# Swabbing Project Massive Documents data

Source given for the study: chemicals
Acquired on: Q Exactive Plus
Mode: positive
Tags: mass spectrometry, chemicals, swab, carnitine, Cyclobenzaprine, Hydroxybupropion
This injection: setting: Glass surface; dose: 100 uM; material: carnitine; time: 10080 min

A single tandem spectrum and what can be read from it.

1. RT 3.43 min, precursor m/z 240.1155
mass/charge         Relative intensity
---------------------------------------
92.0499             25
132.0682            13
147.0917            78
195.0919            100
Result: Fragments with one fitting formula: 147.0917 C9H11N2+, 92.0499 C6H6N+. No confident formula. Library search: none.
